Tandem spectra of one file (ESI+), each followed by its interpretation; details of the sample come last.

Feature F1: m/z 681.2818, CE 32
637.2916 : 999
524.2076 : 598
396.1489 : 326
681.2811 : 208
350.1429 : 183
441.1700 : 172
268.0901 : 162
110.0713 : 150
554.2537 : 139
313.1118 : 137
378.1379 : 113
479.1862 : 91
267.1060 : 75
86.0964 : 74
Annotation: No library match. No formula scored well. Losses from the precursor: CO2 to 637.2916. By mass alone: 110.0713 C5H8N3+, 86.0964 C5H12N+. The spectrum may be mixed. Observed at 329 s.

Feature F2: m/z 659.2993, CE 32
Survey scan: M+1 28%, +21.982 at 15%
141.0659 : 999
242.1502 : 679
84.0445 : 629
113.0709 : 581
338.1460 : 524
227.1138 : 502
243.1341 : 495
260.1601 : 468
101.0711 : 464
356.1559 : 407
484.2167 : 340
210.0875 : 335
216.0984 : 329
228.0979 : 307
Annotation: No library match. Formula candidates: C25H47N4O16+ 0.11. By mass alone: 141.0659 C6H9N2O2+, 113.0709 C5H9N2O+, 101.0711 C4H9N2O+, 84.0445 C4H6NO+. Observed at 331 s.

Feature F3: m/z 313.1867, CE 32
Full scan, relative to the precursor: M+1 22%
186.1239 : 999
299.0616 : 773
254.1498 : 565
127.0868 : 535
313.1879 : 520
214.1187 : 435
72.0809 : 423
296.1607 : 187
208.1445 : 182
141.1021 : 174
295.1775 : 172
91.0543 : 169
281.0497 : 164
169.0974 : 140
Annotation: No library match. No formula scored well. Losses from the precursor: NH3 to 296.1607, H2O to 295.1775. By mass alone: 169.0974 C8H13N2O2+, 141.1021 C7H13N2O+, 127.0868 C6H11N2O+, 91.0543 C7H7+, 72.0809 C4H10N+. Observed at 334 s.

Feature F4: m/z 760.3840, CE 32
760.3862 : 999 C31H54N9O13+ (precursor)
201.1239 : 635 C9H17N2O3+
72.0807 : 564 C4H10N+
229.1200 : 425 C11H13N6+
110.0715 : 419 C5H8N3+
532.2773 : 415
84.0445 : 356 C4H6NO+
70.0653 : 261 C4H8N+
86.0965 : 221 C5H12N+
239.1494 : 204 C10H23O6+
416.1786 : 172
115.0863 : 165 C5H11N2O+
183.1129 : 154 C9H15N2O2+
112.0871 : 154 C5H10N3+
Annotation: C31H54N9O13+; most likely C31H53N9O13 as [M+H]+. No structure assigned. A better scan would help confirm this. Estimated probability 0.88. The spectrum may be mixed. Observed at 336 s.

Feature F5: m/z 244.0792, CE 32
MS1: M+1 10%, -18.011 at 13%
244.0789 : 999 C8H15NNaO6+ (precursor)
226.0692 : 128 C8H13NNaO5+
229.9277 : 14
124.0361 : 13 C4H7NNaO2+
143.0319 : 11 C4H8NaO4+
61.0165 : 9
84.9602 : 9
105.0953 : 7
Annotation: [M+Na]+ of C8H15NO6; best candidate, uncertain: N-Acetyl-D-Mannosamine, CC(=O)NC(C=O)C(O)C(O)C(O)CO. Class: Organooxygen compounds. Estimated probability 0.67. Observed at 337 s.
Structure candidates for C8H15NO6 [M+Na]+, most likely first: N-Acetyl-D-Mannosamine, CC(=O)NC(C=O)C(O)C(O)C(O)CO (0.67); N-acetylglucosamine, CC(=O)NC1C(O)OC(CO)C(O)C1O (0.07); other (0.26)

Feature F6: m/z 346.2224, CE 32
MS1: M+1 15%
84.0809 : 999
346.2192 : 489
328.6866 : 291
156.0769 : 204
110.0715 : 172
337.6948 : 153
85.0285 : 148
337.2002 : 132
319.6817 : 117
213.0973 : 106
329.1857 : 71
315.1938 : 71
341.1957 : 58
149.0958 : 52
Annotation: Composition C17H32NO6+; not identified further. A better scan would help confirm this. Observed at 337 s.

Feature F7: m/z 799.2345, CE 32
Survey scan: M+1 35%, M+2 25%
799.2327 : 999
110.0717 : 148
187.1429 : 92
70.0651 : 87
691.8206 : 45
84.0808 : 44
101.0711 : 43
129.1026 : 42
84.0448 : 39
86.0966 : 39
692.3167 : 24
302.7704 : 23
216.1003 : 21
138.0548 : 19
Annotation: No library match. No formula scored well. By mass alone: 138.0548 C7H8NO2+, 129.1026 C6H13N2O+, 110.0717 C5H8N3+, 101.0711 C4H9N2O+, 86.0966 C5H12N+, 84.0808 C5H10N+, 84.0448 C4H6NO+, 70.0651 C4H8N+. Observed at 340 s.

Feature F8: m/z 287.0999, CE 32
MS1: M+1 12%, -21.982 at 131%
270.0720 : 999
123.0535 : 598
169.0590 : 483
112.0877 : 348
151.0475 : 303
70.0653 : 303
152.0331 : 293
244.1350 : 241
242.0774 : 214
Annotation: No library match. No formula scored well. Losses from the precursor: CH3NO to 242.0774. By mass alone: 70.0653 C4H8N+. Observed at 343 s.

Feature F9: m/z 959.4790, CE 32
959.4816 : 999 C39H67N12O16+ (precursor)
532.2729 : 459
186.1237 : 333 C8H16N3O2+
72.0808 : 221 C4H10N+
214.1187 : 150 C9H16N3O3+
239.1497 : 122
209.1286 : 108 C11H17N2O2+
70.0654 : 97 C4H8N+
169.0971 : 76 C8H13N2O2+
416.1753 : 71
187.1083 : 69 C8H15N2O3+
112.0870 : 56 C5H10N3+
936.9677 : 55
115.0870 : 52 C5H11N2O+
Annotation: C39H67N12O16+; most likely C39H66N12O16 as [M+H]+. No structure assigned. Estimated probability 0.89. Observed at 346 s.

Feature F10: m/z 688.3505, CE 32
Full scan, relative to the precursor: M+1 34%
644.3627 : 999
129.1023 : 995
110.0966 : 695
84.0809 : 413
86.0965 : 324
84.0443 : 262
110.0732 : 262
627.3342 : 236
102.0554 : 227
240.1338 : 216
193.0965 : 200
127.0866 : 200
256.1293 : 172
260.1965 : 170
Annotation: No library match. No formula scored well. Losses from the precursor: CO2 to 644.3627. By mass alone: 129.1023 C6H13N2O+, 127.0866 C6H11N2O+, 110.0966 C7H12N+, 102.0554 C4H8NO2+, 86.0965 C5H12N+, 84.0809 C5H10N+, 84.0443 C4H6NO+. Observed at 346 s.

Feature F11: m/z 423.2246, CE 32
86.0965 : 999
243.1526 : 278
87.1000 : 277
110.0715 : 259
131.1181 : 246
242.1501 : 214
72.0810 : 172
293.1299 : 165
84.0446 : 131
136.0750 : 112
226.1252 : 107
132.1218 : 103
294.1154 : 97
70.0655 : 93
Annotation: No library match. No formula scored well. By mass alone: 131.1181 C6H15N2O+, 110.0715 C5H8N3+, 86.0965 C5H12N+, 84.0446 C4H6NO+, 72.0810 C4H10N+, 70.0655 C4H8N+. The spectrum may be mixed. Observed at 347 s.

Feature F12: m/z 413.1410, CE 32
136.0617 : 999 C5H6N5+ protonated adenine
281.0988 : 898
162.0410 : 870 C6H4N5O+
110.0715 : 695 C5H8N3+
86.0966 : 595 C5H12N+
301.1405 : 436
84.0806 : 318 C5H10N+
70.0654 : 306 C4H8N+
84.0443 : 252 C4H6NO+
129.1021 : 200 C6H13N2O+
201.1230 : 191 C9H17N2O3+
88.0390 : 139 C3H6NO2+
120.0649 : 132 C4H10NO3+ (piece *NC(C(=O)O)C(C)O)
72.0813 : 131 C4H10N+
Annotation: Likely N6-Threonylcarbamoyladenosine, CC(O)C(NC(=O)Nc1ncnc2c1ncn2C1OC(CO)C(O)C1O)C(=O)O (C15H20N6O8, [M+H]+). Class: Purine nucleosides. Estimated probability 0.70. The spectrum may be mixed. Observed at 348 s.
Structure candidates for C15H20N6O8 [M+H]+, most likely first: N6-Threonylcarbamoyladenosine, CC(O)C(NC(=O)Nc1ncnc2c1ncn2C1OC(CO)C(O)C1O)C(=O)O (0.70); CC(O)C(NC(=O)Nc1ncnc2nc[nH]c12)C(=O)OC1OC(CO)C(O)C1O (0.03); other (0.27)

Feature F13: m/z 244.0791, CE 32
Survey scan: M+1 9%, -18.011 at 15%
244.0788 : 999 C8H15NNaO6+ (precursor)
226.0689 : 126 C8H13NNaO5+
86.0966 : 35 C5H12N+
99.0801 : 27 C6H11O+
185.1197 : 12
81.0696 : 12 C6H9+
229.9288 : 11
164.9008 : 10
226.0233 : 10
147.1123 : 10
61.0223 : 9
143.0309 : 9 C4H8NaO4+
124.0367 : 9 C4H7NNaO2+
130.0898 : 8
Annotation: C8H15NNaO6+; most likely C8H15NO6 as [M+Na]+. No structure assigned. Estimated probability 0.86. Observed at 348 s.

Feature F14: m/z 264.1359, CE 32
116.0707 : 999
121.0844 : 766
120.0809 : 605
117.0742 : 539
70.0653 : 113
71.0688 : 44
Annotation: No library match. No formula scored well. By mass alone: 120.0809 C8H10N+, 116.0707 C5H10NO2+, 70.0653 C4H8N+. The spectrum may be mixed. Observed at 348 s.

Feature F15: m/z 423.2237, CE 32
352.2480 : 999
72.0809 : 734 C4H10N+
406.2958 : 632
86.0965 : 494 C5H12N+
186.1240 : 452 C8H16N3O2+
334.2369 : 312 C18H30N4O2+•
242.1503 : 239 C11H20N3O3+
110.0719 : 211 C5H8N3+
222.1492 : 148 C13H20NO2+
131.1180 : 143 C6H15N2O+
70.0651 : 121 C4H8N+
141.1027 : 110 C7H13N2O+
403.2310 : 100
169.0973 : 89 C8H13N2O2+
Annotation: Composition C20H31N4O6+; not identified further. A better scan would help confirm this. Estimated probability 0.97. The spectrum may be mixed. Observed at 349 s.

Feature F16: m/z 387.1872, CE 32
129.1022 : 999 C6H13N2O+
86.0966 : 920 C5H12N+
110.0715 : 910 C5H8N3+
84.0809 : 710 C5H10N+
156.1032 : 336
84.0445 : 254 C4H6NO+
156.0776 : 248 C6H10N3O2+
87.0555 : 198 C3H7N2O+
132.1025 : 189 C6H14NO2+
112.1129 : 177 C7H14N+
175.0734 : 159 C9H9N3O+•
88.0397 : 149 C3H6NO2+
240.1379 : 121 C14H16N4+•
260.1969 : 118
Annotation: Tentative composition C16H27N4O7+. Another ion of the same compound would help confirm this. Estimated probability 0.76. The spectrum may be mixed. Observed at 351 s.

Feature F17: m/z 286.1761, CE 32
116.0707 : 999 C5H10NO2+
70.0652 : 892 C4H8N+
239.1504 : 484
143.1181 : 391 C7H15N2O+
256.1764 : 378
189.0713 : 355
86.0964 : 270 C5H12N+
188.0685 : 195
72.0807 : 185 C4H10N+
203.1019 : 173 C8H15N2O4+
171.1131 : 82 C8H15N2O2+
138.0494 : 71
277.1756 : 63
185.1020 : 60
Annotation: C13H24N3O4+; most likely C13H23N3O4 as [M+H]+. No structure assigned. Class: Carboxylic acids and derivatives. Estimated probability 0.75. The spectrum may be mixed. Observed at 351 s.
Structure candidates for C13H23N3O4 [M+H]+, most likely first: CC(C)CC(N)C(=O)NCC(=O)N1CCCC1C(=O)O (0.15); Gly-Leu-Pro, CC(C)CC(NC(=O)CN)C(=O)N1CCCC1C(=O)O (0.11); Gly-Ile-Pro, CCC(C)C(NC(=O)CN)C(=O)N1CCCC1C(=O)O (0.08); Ile-Gly-Pro, CCC(C)C(N)C(=O)NCC(=O)N1CCCC1C(=O)O (0.07); Ala-Val-Pro, CC(N)C(=O)NC(C(=O)N1CCCC1C(=O)O)C(C)C (0.04); other (0.55)

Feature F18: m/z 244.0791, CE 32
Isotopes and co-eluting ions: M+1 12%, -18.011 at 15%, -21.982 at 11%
244.0789 : 999 C8H15NNaO6+ (precursor)
226.0681 : 118 C8H13NNaO5+
70.0649 : 21 C4H8N+
229.9292 : 15
185.9077 : 14
124.0364 : 13 C4H7NNaO2+
61.0163 : 12
143.0301 : 11
163.9004 : 10
61.0226 : 9
185.0423 : 8 C6H10NaO5+
Annotation: [M+Na]+ of C8H15NO6; best candidate, uncertain: N-Acetyl-D-Mannosamine, CC(=O)NC(C=O)C(O)C(O)C(O)CO. Class: Organooxygen compounds. Estimated probability 0.66. Observed at 352 s.
Structure candidates for C8H15NO6 [M+Na]+, most likely first: N-Acetyl-D-Mannosamine, CC(=O)NC(C=O)C(O)C(O)C(O)CO (0.66); N-acetylglucosamine, CC(=O)NC1C(O)OC(CO)C(O)C1O (0.07); other (0.27)

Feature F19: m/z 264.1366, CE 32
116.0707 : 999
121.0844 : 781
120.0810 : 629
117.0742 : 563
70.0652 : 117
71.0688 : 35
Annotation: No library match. No formula scored well. By mass alone: 120.0810 C8H10N+, 116.0707 C5H10NO2+, 70.0652 C4H8N+. The spectrum may be mixed. Observed at 352 s.

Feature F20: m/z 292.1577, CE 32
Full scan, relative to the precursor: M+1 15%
292.1577 : 999 C13H26NO4S+ (precursor)
75.0264 : 439 C3H7S+
103.0575 : 387 C5H11S+
85.0284 : 253 C4H5O2+
233.0844 : 218 C10H17O4S+
131.0529 : 183 C6H11OS+
255.1051 : 60
60.0808 : 47 C3H10N+
144.1014 : 37 C7H14NO2+
86.0962 : 37 C5H12N+
70.0651 : 36 C4H8N+
261.8912 : 35
110.0712 : 35
219.8703 : 33
Annotation: Tentative composition C13H26NO4S+. Estimated probability 0.76. Observed at 353 s.

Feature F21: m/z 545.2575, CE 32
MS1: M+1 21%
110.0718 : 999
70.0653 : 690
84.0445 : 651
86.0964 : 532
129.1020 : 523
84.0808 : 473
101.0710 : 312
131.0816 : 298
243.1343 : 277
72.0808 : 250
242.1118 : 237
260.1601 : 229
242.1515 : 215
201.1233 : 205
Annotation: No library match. No formula scored well. By mass alone: 131.0816 C5H11N2O2+, 129.1020 C6H13N2O+, 101.0710 C4H9N2O+, 86.0964 C5H12N+, 84.0808 C5H10N+, 84.0445 C4H6NO+, 72.0808 C4H10N+, 70.0653 C4H8N+. Observed at 356 s.

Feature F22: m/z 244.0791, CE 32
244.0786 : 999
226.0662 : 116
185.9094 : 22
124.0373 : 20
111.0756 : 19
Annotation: Composition C8H15NNaO6+; not identified further. A better scan would help confirm this. Observed at 357 s.

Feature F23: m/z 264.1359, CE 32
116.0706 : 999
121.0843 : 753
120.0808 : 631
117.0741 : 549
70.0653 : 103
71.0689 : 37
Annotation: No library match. No formula scored well. By mass alone: 120.0808 C8H10N+, 116.0706 C5H10NO2+, 70.0653 C4H8N+. The spectrum may be mixed. Observed at 357 s.

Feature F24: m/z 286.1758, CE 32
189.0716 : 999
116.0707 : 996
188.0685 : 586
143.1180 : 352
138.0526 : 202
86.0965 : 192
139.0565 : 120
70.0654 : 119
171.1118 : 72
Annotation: C13H24N3O4+; most likely C13H23N3O4 as [M+H]+. No structure assigned. The spectrum may be mixed. Observed at 358 s.

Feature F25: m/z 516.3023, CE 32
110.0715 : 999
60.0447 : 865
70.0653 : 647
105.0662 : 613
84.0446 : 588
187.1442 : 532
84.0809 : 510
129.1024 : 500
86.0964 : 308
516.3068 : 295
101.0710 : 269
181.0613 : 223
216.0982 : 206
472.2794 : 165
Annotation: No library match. Formula candidates: C23H42N5O8+ 0.32. By mass alone: 129.1024 C6H13N2O+, 110.0715 C5H8N3+, 105.0662 C3H9N2O2+, 101.0710 C4H9N2O+, 86.0964 C5H12N+, 84.0809 C5H10N+, 84.0446 C4H6NO+, 70.0653 C4H8N+, 60.0447 C2H6NO+. The spectrum may be mixed. Observed at 358 s.

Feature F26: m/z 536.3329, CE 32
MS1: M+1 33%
536.3338 : 999 C28H46N3O7+ (precursor)
84.0809 : 139 C5H10N+
461.3015 : 131 C26H41N2O5+
110.0713 : 126 C5H8N3+
350.2336 : 112 C20H32NO4+
86.0964 : 70 C5H12N+
84.0444 : 68 C4H6NO+
408.2365 : 64
70.0654 : 60 C4H8N+
294.1810 : 57 C15H24N3O3+
72.0810 : 54 C4H10N+
120.0809 : 52 C8H10N+
129.1026 : 50 C6H13N2O+
518.3240 : 32 C28H44N3O6+
Annotation: Tentative composition C28H46N3O7+. Estimated probability 0.59. Observed at 359 s.

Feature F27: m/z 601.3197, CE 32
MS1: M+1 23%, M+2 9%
129.1024 : 999 C6H13N2O+
601.3192 : 474 C26H45N6O10+ (precursor)
84.0809 : 315 C5H10N+
240.1340 : 202 C11H18N3O3+
102.0550 : 95 C4H8NO2+
260.1992 : 91
84.0446 : 66 C4H6NO+
110.0718 : 52 C5H8N3+
488.2318 : 51
86.0967 : 51 C5H12N+
70.0652 : 39
140.0706 : 37
222.1232 : 37
129.1244 : 36
Annotation: C26H45N6O10+; most likely C26H44N6O10 as [M+H]+. No structure assigned. Class: Polypeptides. Estimated probability 0.81. Observed at 359 s.

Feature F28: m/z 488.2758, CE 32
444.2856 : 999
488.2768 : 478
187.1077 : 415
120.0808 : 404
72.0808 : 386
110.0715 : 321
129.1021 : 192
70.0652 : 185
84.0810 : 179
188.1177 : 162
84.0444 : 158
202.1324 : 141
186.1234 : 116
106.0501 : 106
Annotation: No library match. Formula candidates: C26H38N3O6+ 0.62. If right, neutral C26H37N3O6, [M+H]+. If C26H38N3O6+: fragments: 444.2856 C25H38N3O4+, 188.1177 C11H14N3+, 187.1077 C8H15N2O3+, 186.1234 C8H16N3O2+, 129.1021 C6H13N2O+, 120.0808 C8H10N+, 110.0715 C5H8N3+, 106.0501 C3H8NO3+, 84.0810 C5H10N+, 84.0444 C4H6NO+, 72.0808 C4H10N+, 70.0652 C4H8N+. Losses from the precursor: CO2 to 444.2856. The spectrum may be mixed. Observed at 361 s.

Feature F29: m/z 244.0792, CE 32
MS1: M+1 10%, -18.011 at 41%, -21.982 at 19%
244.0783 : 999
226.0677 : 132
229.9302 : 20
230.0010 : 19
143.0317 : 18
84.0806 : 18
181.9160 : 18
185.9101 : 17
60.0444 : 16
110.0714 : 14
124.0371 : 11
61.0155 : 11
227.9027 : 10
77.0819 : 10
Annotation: C8H15NNaO6+; most likely C8H15NO6 as [M+Na]+. No structure assigned. Observed at 361 s.

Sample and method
Source: Homo sapiens
Mass spectrometer: Thermo Q Exactive HF-X Orbitrap
Material: seminal plasma
Clinical group: low semen quality
Birth outcome: Not-live birth
Sample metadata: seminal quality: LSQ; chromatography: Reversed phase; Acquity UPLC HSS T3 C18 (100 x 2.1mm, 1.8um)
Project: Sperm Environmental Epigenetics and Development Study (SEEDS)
